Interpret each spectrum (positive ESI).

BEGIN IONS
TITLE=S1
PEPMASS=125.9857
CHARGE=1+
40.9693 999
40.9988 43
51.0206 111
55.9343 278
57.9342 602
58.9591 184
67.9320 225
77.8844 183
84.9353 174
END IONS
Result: Likely inorganic or metal-containing ion. (p = 0.80). Retention time: 379 s.

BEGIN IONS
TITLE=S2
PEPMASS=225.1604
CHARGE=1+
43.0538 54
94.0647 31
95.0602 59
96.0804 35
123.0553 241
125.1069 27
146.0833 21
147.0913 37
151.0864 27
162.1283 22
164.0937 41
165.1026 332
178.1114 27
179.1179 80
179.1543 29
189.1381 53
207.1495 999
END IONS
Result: Likely formula C12H20N2O2 ([M+H]+, ion C12H21N2O2+). (p = 0.76). Retention time: 380 s.
Fragment ions: 43.0538 C3H7+ (C9H14N2O2 lost) | 95.0602 C5H7N2+ (C7H14O2 lost) | 123.0553 C6H7N2O+ (C6H14O lost) | 165.1026 C9H13N2O+ (C3H8O lost) | 179.1179 C10H15N2O+ (C2H6O lost) | 189.1381 C12H17N2+ (2 H2O lost) | 207.1495 C12H19N2O+ (H2O lost)

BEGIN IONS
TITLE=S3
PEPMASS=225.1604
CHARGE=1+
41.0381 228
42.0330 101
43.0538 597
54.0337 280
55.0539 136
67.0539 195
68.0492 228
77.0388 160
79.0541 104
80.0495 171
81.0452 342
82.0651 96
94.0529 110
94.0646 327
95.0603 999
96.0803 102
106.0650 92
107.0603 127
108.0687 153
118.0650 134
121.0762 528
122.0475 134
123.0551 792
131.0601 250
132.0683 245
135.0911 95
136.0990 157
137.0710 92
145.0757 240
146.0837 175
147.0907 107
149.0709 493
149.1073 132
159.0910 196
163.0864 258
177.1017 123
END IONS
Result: Likely formula C12H20N2O2 ([M+H]+, ion C12H21N2O2+). A better scan would help confirm this. (p = 0.75). Retention time: 380 s.
Fragment ions: 41.0381 C3H5+ (C9H16N2O2 lost) | 42.0330 C2H4N+ (C10H17NO2 lost) | 43.0538 C3H7+ (C9H14N2O2 lost) | 54.0337 C3H4N+ (C9H17NO2 lost) | 55.0539 C4H7+ (C8H14N2O2 lost) | 67.0539 C5H7+ (C7H14N2O2 lost) | 68.0492 C4H6N+ (C8H15NO2 lost) | 77.0388 C6H5+ (C6H16N2O2 lost) | 79.0541 C6H7+ (C6H14N2O2 lost) | 80.0495 C5H6N+ (C7H15NO2 lost) | 81.0452 C4H5N2+ (C8H16O2 lost) | 82.0651 C5H8N+ (C7H13NO2 lost) | 94.0529 C5H6N2+• | 94.0646 C6H8N+ (C6H13NO2 lost) | 95.0603 C5H7N2+ (C7H14O2 lost) | 96.0803 C6H10N+ (C6H11NO2 lost) | 106.0650 C7H8N+ (C5H13NO2 lost) | 107.0603 C6H7N2+ (C6H14O2 lost) | 108.0687 C6H8N2+• | 118.0650 C8H8N+ (C4H13NO2 lost) | 121.0762 C7H9N2+ (C5H12O2 lost) | 122.0475 C6H6N2O+• | 123.0551 C6H7N2O+ (C6H14O lost) | 135.0911 C8H11N2+ (C4H10O2 lost) | 136.0990 C8H12N2+• | 137.0710 C7H9N2O+ (C5H12O lost) | 145.0757 C9H9N2+ (C3H12O2 lost) | 146.0837 C9H10N2+• | 147.0907 C9H11N2+ (C3H10O2 lost) | 149.1073 C9H13N2+ (C3H8O2 lost) | 159.0910 C10H11N2+ (C2H10O2 lost) | 163.0864 C9H11N2O+ (C3H10O lost) | 177.1017 C10H13N2O+ (C2H8O lost)

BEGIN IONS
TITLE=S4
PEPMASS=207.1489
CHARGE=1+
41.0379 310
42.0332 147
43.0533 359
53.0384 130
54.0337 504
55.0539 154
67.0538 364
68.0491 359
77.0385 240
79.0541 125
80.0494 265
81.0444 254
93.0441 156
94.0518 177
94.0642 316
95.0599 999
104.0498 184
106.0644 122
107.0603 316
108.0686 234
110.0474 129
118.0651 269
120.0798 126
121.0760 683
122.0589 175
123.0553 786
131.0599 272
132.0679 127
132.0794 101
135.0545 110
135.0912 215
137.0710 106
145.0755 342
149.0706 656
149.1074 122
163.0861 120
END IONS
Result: Likely formula C12H18N2O ([M+H]+, ion C12H19N2O+). (p = 0.85). Retention time: 380 s.
Fragment ions: 41.0379 C3H5+ (C9H14N2O lost) | 42.0332 C2H4N+ (C10H15NO lost) | 43.0533 C3H7+ (C9H12N2O lost) | 53.0384 C4H5+ (C8H14N2O lost) | 54.0337 C3H4N+ (C9H15NO lost) | 55.0539 C4H7+ (C8H12N2O lost) | 67.0538 C5H7+ (C7H12N2O lost) | 68.0491 C4H6N+ (C8H13NO lost) | 77.0385 C6H5+ (C6H14N2O lost) | 79.0541 C6H7+ (C6H12N2O lost) | 80.0494 C5H6N+ (C7H13NO lost) | 81.0444 C4H5N2+ (C8H14O lost) | 93.0441 C5H5N2+ (C7H14O lost) | 94.0518 C5H6N2+• | 94.0642 C6H8N+ (C6H11NO lost) | 95.0599 C5H7N2+ (C7H12O lost) | 104.0498 C7H6N+ (C5H13NO lost) | 106.0644 C7H8N+ (C5H11NO lost) | 107.0603 C6H7N2+ (C6H12O lost) | 108.0686 C6H8N2+• | 110.0474 C5H6N2O+• | 118.0651 C8H8N+ (C4H11NO lost) | 120.0798 C8H10N+ (C4H9NO lost) | 121.0760 C7H9N2+ (C5H10O lost) | 122.0589 C7H8NO+ (C5H11N lost) | 123.0553 C6H7N2O+ (C6H12 lost) | 132.0679 C8H8N2+• | 135.0545 C7H7N2O+ (C5H12 lost) | 135.0912 C8H11N2+ (C4H8O lost) | 137.0710 C7H9N2O+ (C5H10 lost) | 145.0755 C9H9N2+ (C3H10O lost) | 149.0706 C8H9N2O+ (C4H10 lost) | 149.1074 C9H13N2+ (C3H6O lost) | 163.0861 C9H11N2O+ (C3H8 lost)

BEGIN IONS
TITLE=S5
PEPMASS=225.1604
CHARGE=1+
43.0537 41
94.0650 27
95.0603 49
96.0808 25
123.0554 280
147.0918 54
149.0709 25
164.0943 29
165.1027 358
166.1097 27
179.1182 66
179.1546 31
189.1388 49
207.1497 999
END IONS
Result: Likely formula C12H20N2O2 ([M+H]+, ion C12H21N2O2+). (p = 0.76). Retention time: 381 s.
Fragment ions: 43.0537 C3H7+ (C9H14N2O2 lost) | 95.0603 C5H7N2+ (C7H14O2 lost) | 123.0554 C6H7N2O+ (C6H14O lost) | 147.0918 C9H11N2+ (C3H10O2 lost) | 165.1027 C9H13N2O+ (C3H8O lost) | 179.1182 C10H15N2O+ (C2H6O lost) | 189.1388 C12H17N2+ (2 H2O lost) | 207.1497 C12H19N2O+ (H2O lost)

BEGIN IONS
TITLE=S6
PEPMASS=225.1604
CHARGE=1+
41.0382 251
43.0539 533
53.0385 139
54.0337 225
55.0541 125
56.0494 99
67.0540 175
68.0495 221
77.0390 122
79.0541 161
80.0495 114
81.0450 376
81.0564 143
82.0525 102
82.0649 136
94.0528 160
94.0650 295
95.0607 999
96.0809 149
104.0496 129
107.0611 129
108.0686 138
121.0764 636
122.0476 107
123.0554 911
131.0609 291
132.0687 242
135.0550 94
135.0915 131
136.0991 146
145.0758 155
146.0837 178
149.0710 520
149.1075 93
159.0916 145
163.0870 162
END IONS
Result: Likely formula C12H20N2O2 ([M+H]+, ion C12H21N2O2+). A better scan would help confirm this. (p = 0.75). Retention time: 381 s.
Fragment ions: 41.0382 C3H5+ (C9H16N2O2 lost) | 43.0539 C3H7+ (C9H14N2O2 lost) | 53.0385 C4H5+ (C8H16N2O2 lost) | 54.0337 C3H4N+ (C9H17NO2 lost) | 55.0541 C4H7+ (C8H14N2O2 lost) | 56.0494 C3H6N+ (C9H15NO2 lost) | 67.0540 C5H7+ (C7H14N2O2 lost) | 68.0495 C4H6N+ (C8H15NO2 lost) | 77.0390 C6H5+ (C6H16N2O2 lost) | 79.0541 C6H7+ (C6H14N2O2 lost) | 80.0495 C5H6N+ (C7H15NO2 lost) | 81.0450 C4H5N2+ (C8H16O2 lost) | 82.0649 C5H8N+ (C7H13NO2 lost) | 94.0528 C5H6N2+• | 94.0650 C6H8N+ (C6H13NO2 lost) | 95.0607 C5H7N2+ (C7H14O2 lost) | 96.0809 C6H10N+ (C6H11NO2 lost) | 104.0496 C7H6N+ (C5H15NO2 lost) | 107.0611 C6H7N2+ (C6H14O2 lost) | 108.0686 C6H8N2+• | 121.0764 C7H9N2+ (C5H12O2 lost) | 122.0476 C6H6N2O+• | 123.0554 C6H7N2O+ (C6H14O lost) | 135.0915 C8H11N2+ (C4H10O2 lost) | 136.0991 C8H12N2+• | 145.0758 C9H9N2+ (C3H12O2 lost) | 146.0837 C9H10N2+• | 149.1075 C9H13N2+ (C3H8O2 lost) | 159.0916 C10H11N2+ (C2H10O2 lost) | 163.0870 C9H11N2O+ (C3H10O lost)

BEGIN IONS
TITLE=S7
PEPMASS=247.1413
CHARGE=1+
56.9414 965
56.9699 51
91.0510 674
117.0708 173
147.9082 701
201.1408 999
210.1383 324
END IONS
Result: Ion formula probably C12H20N2NaO2+. This ion alone may not settle the call. Much of the strong signal is not assigned to this ion. Retention time: 382 s.

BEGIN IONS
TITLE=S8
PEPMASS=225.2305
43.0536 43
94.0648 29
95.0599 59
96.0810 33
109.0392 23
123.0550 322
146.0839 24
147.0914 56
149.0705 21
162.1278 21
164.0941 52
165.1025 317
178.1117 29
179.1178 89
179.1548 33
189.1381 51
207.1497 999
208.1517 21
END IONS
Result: Unassigned. Retention time: 382 s.

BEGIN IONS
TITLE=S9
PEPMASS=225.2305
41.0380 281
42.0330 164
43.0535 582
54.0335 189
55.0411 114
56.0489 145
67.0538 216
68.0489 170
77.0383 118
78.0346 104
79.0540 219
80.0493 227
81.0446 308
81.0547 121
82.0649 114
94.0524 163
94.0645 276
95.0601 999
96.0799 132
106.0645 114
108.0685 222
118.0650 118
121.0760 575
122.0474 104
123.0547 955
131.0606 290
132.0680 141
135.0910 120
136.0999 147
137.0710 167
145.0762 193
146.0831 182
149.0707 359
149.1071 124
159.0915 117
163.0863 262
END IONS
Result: Low-mass fragments fit 96.0799 C6H10N+, 82.0649 C5H8N+, 68.0489 C4H6N+, 67.0538 C5H7+, 56.0489 C3H6N+, 54.0335 C3H4N+, 43.0535 C3H7+, 42.0330 C2H4N+, 41.0380 C3H5+. Retention time: 382 s.

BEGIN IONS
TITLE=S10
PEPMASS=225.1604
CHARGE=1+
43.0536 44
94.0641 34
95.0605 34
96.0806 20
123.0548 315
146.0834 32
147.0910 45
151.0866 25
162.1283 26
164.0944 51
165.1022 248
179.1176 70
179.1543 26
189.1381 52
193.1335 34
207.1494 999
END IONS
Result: Likely formula C12H20N2O2 ([M+H]+, ion C12H21N2O2+). (p = 0.76). Retention time: 383 s.
Fragment ions: 43.0536 C3H7+ (C9H14N2O2 lost) | 123.0548 C6H7N2O+ (C6H14O lost) | 147.0910 C9H11N2+ (C3H10O2 lost) | 165.1022 C9H13N2O+ (C3H8O lost) | 179.1176 C10H15N2O+ (C2H6O lost) | 189.1381 C12H17N2+ (2 H2O lost) | 207.1494 C12H19N2O+ (H2O lost)

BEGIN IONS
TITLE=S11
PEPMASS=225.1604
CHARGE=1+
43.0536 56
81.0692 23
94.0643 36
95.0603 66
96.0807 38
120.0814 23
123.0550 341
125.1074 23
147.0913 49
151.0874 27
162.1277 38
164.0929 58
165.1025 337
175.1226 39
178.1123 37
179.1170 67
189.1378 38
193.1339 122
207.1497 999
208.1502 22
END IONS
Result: Likely formula C12H20N2O2 ([M+H]+, ion C12H21N2O2+). (p = 0.75). Retention time: 384 s.
Fragment ions: 43.0536 C3H7+ (C9H14N2O2 lost) | 95.0603 C5H7N2+ (C7H14O2 lost) | 123.0550 C6H7N2O+ (C6H14O lost) | 147.0913 C9H11N2+ (C3H10O2 lost) | 165.1025 C9H13N2O+ (C3H8O lost) | 179.1170 C10H15N2O+ (C2H6O lost) | 193.1339 C11H17N2O+ (CH4O lost) | 207.1497 C12H19N2O+ (H2O lost)

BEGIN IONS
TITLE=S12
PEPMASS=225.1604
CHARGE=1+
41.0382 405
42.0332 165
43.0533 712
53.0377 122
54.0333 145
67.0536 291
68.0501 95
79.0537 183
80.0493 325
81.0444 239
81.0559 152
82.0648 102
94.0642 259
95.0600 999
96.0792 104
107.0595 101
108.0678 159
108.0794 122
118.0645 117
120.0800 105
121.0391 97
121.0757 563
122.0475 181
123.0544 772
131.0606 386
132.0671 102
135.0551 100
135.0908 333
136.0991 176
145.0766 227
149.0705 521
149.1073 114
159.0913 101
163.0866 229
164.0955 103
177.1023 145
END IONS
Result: Likely formula C12H20N2O2 ([M+H]+, ion C12H21N2O2+). A better scan would help confirm this. (p = 0.72). Retention time: 385 s.
Fragment ions: 41.0382 C3H5+ (C9H16N2O2 lost) | 42.0332 C2H4N+ (C10H17NO2 lost) | 43.0533 C3H7+ (C9H14N2O2 lost) | 53.0377 C4H5+ (C8H16N2O2 lost) | 54.0333 C3H4N+ (C9H17NO2 lost) | 67.0536 C5H7+ (C7H14N2O2 lost) | 68.0501 C4H6N+ (C8H15NO2 lost) | 79.0537 C6H7+ (C6H14N2O2 lost) | 80.0493 C5H6N+ (C7H15NO2 lost) | 81.0444 C4H5N2+ (C8H16O2 lost) | 82.0648 C5H8N+ (C7H13NO2 lost) | 94.0642 C6H8N+ (C6H13NO2 lost) | 95.0600 C5H7N2+ (C7H14O2 lost) | 107.0595 C6H7N2+ (C6H14O2 lost) | 108.0678 C6H8N2+• | 118.0645 C8H8N+ (C4H13NO2 lost) | 120.0800 C8H10N+ (C4H11NO2 lost) | 121.0391 C6H5N2O+ (C6H16O lost) | 121.0757 C7H9N2+ (C5H12O2 lost) | 122.0475 C6H6N2O+• | 123.0544 C6H7N2O+ (C6H14O lost) | 135.0908 C8H11N2+ (C4H10O2 lost) | 136.0991 C8H12N2+• | 145.0766 C9H9N2+ (C3H12O2 lost) | 149.1073 C9H13N2+ (C3H8O2 lost) | 159.0913 C10H11N2+ (C2H10O2 lost) | 163.0866 C9H11N2O+ (C3H10O lost) | 177.1023 C10H13N2O+ (C2H8O lost)

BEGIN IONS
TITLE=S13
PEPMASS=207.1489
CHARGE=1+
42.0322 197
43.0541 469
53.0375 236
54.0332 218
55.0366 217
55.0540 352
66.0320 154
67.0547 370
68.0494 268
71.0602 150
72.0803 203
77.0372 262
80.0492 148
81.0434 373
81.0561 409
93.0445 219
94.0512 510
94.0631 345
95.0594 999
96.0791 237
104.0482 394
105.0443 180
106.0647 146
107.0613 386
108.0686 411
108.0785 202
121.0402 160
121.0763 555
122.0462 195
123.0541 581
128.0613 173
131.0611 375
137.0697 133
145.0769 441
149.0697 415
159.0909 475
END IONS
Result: Likely formula C12H18N2O ([M+H]+, ion C12H19N2O+). A better scan would help confirm this. (p = 0.76). Retention time: 385 s.
Fragment ions: 43.0541 C3H7+ (C9H12N2O lost) | 53.0375 C4H5+ (C8H14N2O lost) | 54.0332 C3H4N+ (C9H15NO lost) | 55.0540 C4H7+ (C8H12N2O lost) | 67.0547 C5H7+ (C7H12N2O lost) | 68.0494 C4H6N+ (C8H13NO lost) | 71.0602 C3H7N2+ (C9H12O lost) | 72.0803 C4H10N+ (C8H9NO lost) | 80.0492 C5H6N+ (C7H13NO lost) | 93.0445 C5H5N2+ (C7H14O lost) | 95.0594 C5H7N2+ (C7H12O lost) | 105.0443 C6H5N2+ (C6H14O lost) | 106.0647 C7H8N+ (C5H11NO lost) | 108.0686 C6H8N2+• | 121.0402 C6H5N2O+ (C6H14 lost) | 121.0763 C7H9N2+ (C5H10O lost) | 122.0462 C6H6N2O+• | 123.0541 C6H7N2O+ (C6H12 lost) | 128.0613 C10H8+• | 137.0697 C7H9N2O+ (C5H10 lost) | 149.0697 C8H9N2O+ (C4H10 lost) | 159.0909 C10H11N2+ (C2H8O lost)
Chance of each structure for C12H18N2O [M+H]+: Monarubin A, C=C(CC)c1cnc(CC(C)C)c(=O)[nH]1, p=0.11 | Dehydroammodendrine, CC(=O)N1C=C(C2CCCC=N2)CCC1, p=0.03 | other, p=0.86

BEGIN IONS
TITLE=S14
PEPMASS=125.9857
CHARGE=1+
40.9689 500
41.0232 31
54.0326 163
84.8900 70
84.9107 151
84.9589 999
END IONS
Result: Likely inorganic or metal-containing ion. (p = 0.80). Retention time: 386 s.

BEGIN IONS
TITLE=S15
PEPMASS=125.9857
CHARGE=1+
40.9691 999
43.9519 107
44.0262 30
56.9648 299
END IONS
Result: Likely inorganic or metal-containing ion. (p = 0.80). Retention time: 386 s.

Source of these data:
Organism: Aspergillus section Flavi
Acquired on: Agilent Quadrupole Time-of-Flight LC/MS
Extract: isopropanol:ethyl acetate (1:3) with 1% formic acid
Medium: Czapek yeast agar (CYA)
Time: 7 days
Material: agar culture plugs
Title: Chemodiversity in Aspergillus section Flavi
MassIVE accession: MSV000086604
